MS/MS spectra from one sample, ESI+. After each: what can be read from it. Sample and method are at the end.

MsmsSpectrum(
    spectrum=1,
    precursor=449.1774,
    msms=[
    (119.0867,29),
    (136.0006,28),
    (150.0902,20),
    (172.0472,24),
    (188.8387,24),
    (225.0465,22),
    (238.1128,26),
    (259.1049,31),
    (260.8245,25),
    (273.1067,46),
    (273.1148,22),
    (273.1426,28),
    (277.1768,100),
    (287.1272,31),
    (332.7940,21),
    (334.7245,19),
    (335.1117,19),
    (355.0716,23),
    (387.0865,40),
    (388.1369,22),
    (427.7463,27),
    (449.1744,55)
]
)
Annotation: Neutral losses: C6H10O5 to 287.1272. Fragments with one fitting formula: 119.0867 C9H11+. No formula scored well. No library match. RT = 5.0 min Energy setting: 15.

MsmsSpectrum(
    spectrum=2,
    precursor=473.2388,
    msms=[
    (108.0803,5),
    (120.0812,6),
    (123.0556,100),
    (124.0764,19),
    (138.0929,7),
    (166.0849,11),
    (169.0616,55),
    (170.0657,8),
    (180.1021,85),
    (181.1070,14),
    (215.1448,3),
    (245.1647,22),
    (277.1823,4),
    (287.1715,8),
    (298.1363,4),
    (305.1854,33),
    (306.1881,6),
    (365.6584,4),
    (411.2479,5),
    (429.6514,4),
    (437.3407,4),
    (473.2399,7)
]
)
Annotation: Ion formula probably C24H33N4O6+. The call may need more than this one scan. (p = 0.66). RT = 5.1 min Energy setting: 15.
Assigned peaks: 108.0803 C7H10N+; 120.0812 C8H10N+; 123.0556 C6H7N2O+; 124.0764 C7H10NO+; 138.0929 C8H12NO+; 169.0616 C7H9N2O3+; 180.1021 C10H14NO2+; 245.1647 C15H21N2O+; 287.1715 C12H23N4O4+; 305.1854 C17H25N2O3+; 473.2399 C24H33N4O6+ precursor
Chance of each structure for C24H32N4O6 [M+H]+: 0.12 CC(C)C(NC(=O)C1CCCN1C(=O)C(Cc1ccccc1)NC(=O)C1CCC(=O)N1)C(=O)O (in silico); 0.88 other

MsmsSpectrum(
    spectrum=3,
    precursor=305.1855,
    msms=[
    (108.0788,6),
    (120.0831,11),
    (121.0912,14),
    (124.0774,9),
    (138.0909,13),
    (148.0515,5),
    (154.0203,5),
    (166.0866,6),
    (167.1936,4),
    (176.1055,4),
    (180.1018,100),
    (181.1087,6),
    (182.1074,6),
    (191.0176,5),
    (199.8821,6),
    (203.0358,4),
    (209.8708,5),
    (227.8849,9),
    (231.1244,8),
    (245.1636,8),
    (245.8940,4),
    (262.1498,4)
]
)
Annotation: Ranked ion formulas (unconfirmed): C17H25N2O3+ (44% of fragment height). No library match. RT = 5.1 min Energy setting: 15.

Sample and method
Acquired on: Waters SYNAPT G2-S
